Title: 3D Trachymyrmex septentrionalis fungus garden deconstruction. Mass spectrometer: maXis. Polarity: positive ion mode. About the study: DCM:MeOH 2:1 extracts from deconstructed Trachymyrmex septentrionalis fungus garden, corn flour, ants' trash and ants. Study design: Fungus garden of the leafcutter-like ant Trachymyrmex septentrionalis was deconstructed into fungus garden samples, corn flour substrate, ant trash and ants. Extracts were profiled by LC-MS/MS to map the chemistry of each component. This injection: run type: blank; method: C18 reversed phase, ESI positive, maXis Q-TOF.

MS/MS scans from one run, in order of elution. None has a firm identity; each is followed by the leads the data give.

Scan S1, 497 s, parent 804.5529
{"peak_list": [[123.1195, 8], [146.9823, 100, "C2H5NaO4P+"], [151.1139, 4], [164.9924, 8, "C2H7NaO5P+"], [167.0608, 5], [175.1485, 5, "C13H19+"], [178.0677, 5], [184.0741, 6], [185.0769, 4], [186.1045, 4], [207.0187, 4, "C8H9NaO3P+"], [263.2319, 11], [271.1382, 5], [283.0273, 5], [295.8733, 4], [312.8174, 5], [349.0448, 5], [437.1763, 4], [465.2284, 7], [466.2301, 5], [467.2342, 5], [500.3509, 4], [599.4255, 5, "C35H61NaO4P+"], [599.4998, 21], [600.5132, 12], [619.3270, 4], [621.4816, 44], [622.4846, 41], [623.4948, 16], [745.4864, 23], [746.4774, 18, "C40H70NNaO8P+ (C4H10 lost)"], [747.4891, 11], [773.5917, 5], [801.5389, 4], [804.5432, 21]]}
Best ion formula, uncertain: C44H80NNaO8P+. Class: Glycerophospholipids. (p = 0.77)

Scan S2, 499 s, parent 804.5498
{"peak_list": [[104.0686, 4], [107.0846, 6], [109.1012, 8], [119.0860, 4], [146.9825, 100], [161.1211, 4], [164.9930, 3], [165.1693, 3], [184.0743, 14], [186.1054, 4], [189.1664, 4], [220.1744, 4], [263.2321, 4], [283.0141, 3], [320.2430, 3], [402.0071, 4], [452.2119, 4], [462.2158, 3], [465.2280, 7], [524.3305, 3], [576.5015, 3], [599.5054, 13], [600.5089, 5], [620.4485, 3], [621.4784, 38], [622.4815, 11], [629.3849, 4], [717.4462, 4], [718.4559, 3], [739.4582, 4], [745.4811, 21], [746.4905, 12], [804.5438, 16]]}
Best ion formula, uncertain: C46H79NO8P+.

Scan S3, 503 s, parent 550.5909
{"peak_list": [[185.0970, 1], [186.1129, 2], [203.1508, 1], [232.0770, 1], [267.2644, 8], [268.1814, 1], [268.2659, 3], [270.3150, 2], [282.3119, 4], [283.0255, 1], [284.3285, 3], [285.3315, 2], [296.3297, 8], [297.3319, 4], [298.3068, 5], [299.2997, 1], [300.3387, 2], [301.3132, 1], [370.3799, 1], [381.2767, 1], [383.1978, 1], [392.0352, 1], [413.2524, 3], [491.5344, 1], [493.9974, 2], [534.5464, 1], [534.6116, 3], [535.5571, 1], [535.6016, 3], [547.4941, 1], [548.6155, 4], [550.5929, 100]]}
Best ion formula, uncertain: C37H76NO+.

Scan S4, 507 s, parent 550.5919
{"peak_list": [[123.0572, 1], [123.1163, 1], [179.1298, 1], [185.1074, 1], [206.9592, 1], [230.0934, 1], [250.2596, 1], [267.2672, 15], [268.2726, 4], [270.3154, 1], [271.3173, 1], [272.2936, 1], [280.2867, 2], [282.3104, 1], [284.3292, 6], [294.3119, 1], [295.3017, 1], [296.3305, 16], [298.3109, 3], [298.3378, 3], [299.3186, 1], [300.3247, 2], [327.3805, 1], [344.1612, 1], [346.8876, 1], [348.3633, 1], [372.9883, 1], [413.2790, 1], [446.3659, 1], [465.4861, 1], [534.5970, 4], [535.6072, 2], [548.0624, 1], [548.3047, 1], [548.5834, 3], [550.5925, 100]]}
Best ion formula, uncertain: C37H76NO+. A better scan would help confirm this.

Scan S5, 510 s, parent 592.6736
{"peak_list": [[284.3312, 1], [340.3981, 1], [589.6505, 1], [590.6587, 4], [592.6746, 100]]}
The ion is C41H86N+.

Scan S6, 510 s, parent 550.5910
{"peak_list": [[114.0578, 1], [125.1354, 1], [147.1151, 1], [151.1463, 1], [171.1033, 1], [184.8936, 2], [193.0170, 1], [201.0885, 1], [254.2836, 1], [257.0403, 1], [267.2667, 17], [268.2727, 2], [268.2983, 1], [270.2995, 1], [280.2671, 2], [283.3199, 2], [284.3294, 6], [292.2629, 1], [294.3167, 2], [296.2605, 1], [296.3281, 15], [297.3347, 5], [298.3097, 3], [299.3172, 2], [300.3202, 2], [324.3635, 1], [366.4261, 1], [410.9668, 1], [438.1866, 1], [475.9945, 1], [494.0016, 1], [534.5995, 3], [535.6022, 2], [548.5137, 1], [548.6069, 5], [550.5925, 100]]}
Best ion formula, uncertain: C37H76NO+. A better scan would help confirm this.

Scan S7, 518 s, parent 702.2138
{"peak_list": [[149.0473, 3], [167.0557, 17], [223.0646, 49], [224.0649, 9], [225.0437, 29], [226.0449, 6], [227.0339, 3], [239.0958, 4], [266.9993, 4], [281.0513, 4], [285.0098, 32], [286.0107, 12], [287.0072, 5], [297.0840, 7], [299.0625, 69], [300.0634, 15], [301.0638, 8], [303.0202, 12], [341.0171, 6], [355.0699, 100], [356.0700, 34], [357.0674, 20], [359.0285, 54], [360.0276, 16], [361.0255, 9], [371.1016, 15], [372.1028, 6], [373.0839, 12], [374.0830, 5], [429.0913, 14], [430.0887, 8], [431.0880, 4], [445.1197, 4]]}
Likely siloxane background ion. (p = 0.95)

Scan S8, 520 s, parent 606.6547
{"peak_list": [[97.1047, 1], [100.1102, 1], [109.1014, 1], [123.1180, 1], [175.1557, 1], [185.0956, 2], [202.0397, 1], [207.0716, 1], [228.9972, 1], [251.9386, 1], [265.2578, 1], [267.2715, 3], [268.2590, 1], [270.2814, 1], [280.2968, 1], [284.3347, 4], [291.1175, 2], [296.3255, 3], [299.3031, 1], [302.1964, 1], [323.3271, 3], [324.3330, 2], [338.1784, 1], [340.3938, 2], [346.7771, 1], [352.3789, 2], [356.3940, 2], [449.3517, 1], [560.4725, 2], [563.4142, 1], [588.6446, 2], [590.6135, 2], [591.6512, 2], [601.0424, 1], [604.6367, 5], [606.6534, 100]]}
Best ion formula, uncertain: C41H84NO+.

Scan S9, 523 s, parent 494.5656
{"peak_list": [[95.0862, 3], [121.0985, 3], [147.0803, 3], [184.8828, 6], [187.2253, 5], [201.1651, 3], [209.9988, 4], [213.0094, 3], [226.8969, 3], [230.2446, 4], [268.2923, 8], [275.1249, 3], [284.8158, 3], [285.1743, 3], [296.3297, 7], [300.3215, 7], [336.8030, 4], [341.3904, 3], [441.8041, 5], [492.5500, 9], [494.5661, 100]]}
Best ion formula, uncertain: C34H72N+.

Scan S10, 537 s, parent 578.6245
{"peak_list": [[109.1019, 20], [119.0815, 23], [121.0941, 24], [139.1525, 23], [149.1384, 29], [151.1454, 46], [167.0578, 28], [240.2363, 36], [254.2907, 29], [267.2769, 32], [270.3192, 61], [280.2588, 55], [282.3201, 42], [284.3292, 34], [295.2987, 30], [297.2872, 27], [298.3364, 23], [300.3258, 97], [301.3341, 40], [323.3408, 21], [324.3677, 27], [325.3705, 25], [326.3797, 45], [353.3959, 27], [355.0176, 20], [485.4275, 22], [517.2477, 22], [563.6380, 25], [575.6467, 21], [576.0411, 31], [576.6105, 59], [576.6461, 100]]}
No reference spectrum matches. Formula: undetermined. By mass alone: 119.0815 C4H11N2O2+, 109.1019 C8H13+.

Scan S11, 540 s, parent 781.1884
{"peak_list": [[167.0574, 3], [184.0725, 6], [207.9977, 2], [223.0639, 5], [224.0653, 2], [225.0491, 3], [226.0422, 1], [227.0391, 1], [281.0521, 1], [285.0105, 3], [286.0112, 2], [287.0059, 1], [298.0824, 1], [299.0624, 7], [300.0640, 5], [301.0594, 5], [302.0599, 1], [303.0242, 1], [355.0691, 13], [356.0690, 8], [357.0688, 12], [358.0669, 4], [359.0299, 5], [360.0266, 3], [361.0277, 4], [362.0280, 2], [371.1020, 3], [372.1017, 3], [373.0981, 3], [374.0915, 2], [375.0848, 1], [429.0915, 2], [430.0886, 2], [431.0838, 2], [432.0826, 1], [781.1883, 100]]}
Likely siloxane background ion. (p = 0.95)

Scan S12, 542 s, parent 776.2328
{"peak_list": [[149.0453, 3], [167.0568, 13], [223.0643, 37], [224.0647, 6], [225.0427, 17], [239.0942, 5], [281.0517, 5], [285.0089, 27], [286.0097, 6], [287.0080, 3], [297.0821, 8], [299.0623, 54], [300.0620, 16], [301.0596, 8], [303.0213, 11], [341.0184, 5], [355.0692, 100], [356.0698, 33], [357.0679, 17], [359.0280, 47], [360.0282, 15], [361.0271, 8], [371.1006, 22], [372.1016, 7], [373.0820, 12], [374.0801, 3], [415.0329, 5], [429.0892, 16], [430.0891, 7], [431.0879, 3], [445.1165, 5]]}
Likely siloxane background ion. (p = 0.95)

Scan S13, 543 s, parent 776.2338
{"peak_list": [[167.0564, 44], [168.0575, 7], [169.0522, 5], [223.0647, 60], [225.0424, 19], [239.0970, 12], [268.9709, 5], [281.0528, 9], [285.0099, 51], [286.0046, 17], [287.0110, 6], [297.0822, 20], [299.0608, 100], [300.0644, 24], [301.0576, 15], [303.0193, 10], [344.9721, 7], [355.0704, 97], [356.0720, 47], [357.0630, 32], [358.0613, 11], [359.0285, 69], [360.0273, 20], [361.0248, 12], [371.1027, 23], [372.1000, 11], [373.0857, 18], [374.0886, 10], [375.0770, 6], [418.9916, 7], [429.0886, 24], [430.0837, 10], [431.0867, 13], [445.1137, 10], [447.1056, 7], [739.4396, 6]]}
Likely siloxane background ion. (p = 0.95)

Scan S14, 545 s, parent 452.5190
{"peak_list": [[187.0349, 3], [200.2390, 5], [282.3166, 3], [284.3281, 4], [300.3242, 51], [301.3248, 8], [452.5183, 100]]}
Best ion formula, uncertain: C31H66N+.

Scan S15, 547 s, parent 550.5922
{"peak_list": [[121.1013, 2, "C9H13+"], [179.1800, 2, "C13H23+"], [185.0955, 1], [195.1049, 1], [217.0536, 1], [225.0467, 1], [231.2153, 1], [235.1759, 1], [249.2377, 2], [267.2683, 18, "C18H35O+"], [268.2704, 9], [268.3023, 1, "C18H38N+"], [282.3105, 2], [284.3312, 7, "C19H42N+"], [296.3311, 16, "C20H42N+"], [298.3093, 3], [299.3466, 2], [301.3374, 1], [309.1687, 1], [313.1816, 3], [324.3605, 2], [338.3793, 1, "C23H48N+"], [356.3870, 2], [369.3872, 1], [428.4461, 1], [443.4653, 1], [464.8855, 1], [487.4441, 1], [494.0067, 3], [534.5983, 6], [547.4871, 2], [548.3680, 1], [548.5959, 5], [550.5928, 100, "C37H76NO+ (precursor)"]]}
Best ion formula, uncertain: C37H76NO+. (p = 0.82)

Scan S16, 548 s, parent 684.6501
{"peak_list": [[252.2684, 11, "C17H34N+"], [264.2685, 46, "C18H34N+"], [265.2547, 18, "C18H33O+"], [270.2796, 6, "C17H36NO+"], [282.2788, 100, "C18H36NO+"], [283.2817, 17], [300.2893, 48, "C18H38NO2+"], [301.2917, 7], [318.2997, 7, "C18H40NO3+"], [384.3842, 6, "C24H50NO2+"], [648.6299, 10, "C42H82NO3+ (2 H2O lost)"], [649.6284, 6], [666.6377, 42, "C42H84NO4+ (H2O lost)"], [667.6423, 21], [668.6489, 5], [684.6513, 3, "C42H86NO5+ (precursor)"]]}
A weak lead: Cer 42:0;O4, C42H85NO5, [M+H]+. (p = 0.53)
